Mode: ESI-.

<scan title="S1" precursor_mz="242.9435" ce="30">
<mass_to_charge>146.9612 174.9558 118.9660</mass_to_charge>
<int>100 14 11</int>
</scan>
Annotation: Likely inorganic or metal-containing ion. A better scan would help confirm this. Retention time: 6.3 min.

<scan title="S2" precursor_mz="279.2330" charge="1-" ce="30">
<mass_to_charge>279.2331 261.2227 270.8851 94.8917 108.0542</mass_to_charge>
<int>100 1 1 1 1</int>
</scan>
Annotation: Composition C18H31O2-; not identified further. Possibly formed in the source. Retention time: 6.3 min.

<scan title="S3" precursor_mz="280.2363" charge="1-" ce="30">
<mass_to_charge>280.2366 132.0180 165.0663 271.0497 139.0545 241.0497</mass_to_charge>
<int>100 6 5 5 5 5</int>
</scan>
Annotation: Composition C18H31O2-; not identified further. What was isolated is the M+1 isotope of that ion. Retention time: 6.3 min.

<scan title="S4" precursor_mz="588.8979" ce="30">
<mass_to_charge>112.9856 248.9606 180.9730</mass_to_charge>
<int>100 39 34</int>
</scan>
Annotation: Likely inorganic or metal-containing ion. Retention time: 6.3 min.

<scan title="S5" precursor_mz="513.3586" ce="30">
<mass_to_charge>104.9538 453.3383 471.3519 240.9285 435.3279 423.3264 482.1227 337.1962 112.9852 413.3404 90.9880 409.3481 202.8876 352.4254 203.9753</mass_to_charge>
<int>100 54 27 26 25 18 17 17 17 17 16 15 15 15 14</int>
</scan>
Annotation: Ion formula probably C32H49O5-. Some main peaks are unassigned, so the spectrum may be mixed. Retention time: 6.3 min.

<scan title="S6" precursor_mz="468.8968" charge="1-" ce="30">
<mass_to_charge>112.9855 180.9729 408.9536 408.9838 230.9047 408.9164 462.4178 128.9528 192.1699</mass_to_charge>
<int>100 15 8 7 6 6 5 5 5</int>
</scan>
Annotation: Likely inorganic or metal-containing ion. Retention time: 6.3 min.

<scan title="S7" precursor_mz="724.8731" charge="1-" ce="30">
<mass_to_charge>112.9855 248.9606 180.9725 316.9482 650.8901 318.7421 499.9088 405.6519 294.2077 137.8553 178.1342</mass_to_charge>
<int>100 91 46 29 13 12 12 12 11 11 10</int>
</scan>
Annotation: Reads as salt cluster ion (C11H7O18F6Na8-). Retention time: 6.3 min.

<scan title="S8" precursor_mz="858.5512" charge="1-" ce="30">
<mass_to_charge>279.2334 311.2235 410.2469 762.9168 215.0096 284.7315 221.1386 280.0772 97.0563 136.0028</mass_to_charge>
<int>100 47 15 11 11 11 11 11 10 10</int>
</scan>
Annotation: A weak lead: PS 38:3, C44H80NO10P, [M+HCOO]-. Retention time: 6.3 min.
Assigned peaks: 311.2235: C18H31O4-; 279.2334: C18H31O2-

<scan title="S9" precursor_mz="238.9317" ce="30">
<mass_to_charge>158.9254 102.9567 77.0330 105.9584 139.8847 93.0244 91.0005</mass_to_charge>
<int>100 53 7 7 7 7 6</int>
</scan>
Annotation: Likely inorganic or metal-containing ion. A better scan would help confirm this. Retention time: 6.3 min.

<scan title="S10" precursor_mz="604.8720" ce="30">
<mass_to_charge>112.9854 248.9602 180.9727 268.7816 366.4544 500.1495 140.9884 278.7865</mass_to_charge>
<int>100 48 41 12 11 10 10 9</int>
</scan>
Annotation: Likely inorganic or metal-containing ion. The spectrum may be mixed. Retention time: 6.3 min.

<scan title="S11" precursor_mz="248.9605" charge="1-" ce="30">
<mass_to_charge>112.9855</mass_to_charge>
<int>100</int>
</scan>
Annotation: Likely inorganic or metal-containing ion. Retention time: 6.3 min.

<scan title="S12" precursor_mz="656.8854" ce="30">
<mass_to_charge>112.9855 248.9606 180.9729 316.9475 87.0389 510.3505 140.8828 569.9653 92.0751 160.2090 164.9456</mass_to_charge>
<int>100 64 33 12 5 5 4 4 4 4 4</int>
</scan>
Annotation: Likely inorganic or metal-containing ion. Retention time: 6.3 min.

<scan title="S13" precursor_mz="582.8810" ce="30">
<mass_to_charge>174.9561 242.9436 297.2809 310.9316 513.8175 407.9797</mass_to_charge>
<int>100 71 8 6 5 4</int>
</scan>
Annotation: Likely inorganic or metal-containing ion. Retention time: 6.3 min.

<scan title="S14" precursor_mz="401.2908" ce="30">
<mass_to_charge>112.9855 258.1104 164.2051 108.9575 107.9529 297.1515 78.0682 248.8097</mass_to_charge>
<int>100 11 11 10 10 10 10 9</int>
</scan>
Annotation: Ion formula probably C22H41O6-. Some main peaks are unassigned, so the spectrum may be mixed. Retention time: 6.3 min.

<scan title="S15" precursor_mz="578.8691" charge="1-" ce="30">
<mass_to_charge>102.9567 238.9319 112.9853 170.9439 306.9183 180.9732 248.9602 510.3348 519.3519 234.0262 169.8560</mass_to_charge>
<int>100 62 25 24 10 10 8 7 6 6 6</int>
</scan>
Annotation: Likely inorganic or metal-containing ion. Retention time: 6.3 min.

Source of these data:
Organism: Helicoverpa armigera
Acquired on: Thermo Fusion Tribrid Orbitrap
Sample: medium: artificial diet; treatment: artificial diet with rCanPI-7 protease inhibitor; time: late response (48 h); method: negative mode; material: whole larvae; chromatography: Reversed phase; ACQUITY UPLC HSS T3 (100 x 2.1mm,1.8um)
Project: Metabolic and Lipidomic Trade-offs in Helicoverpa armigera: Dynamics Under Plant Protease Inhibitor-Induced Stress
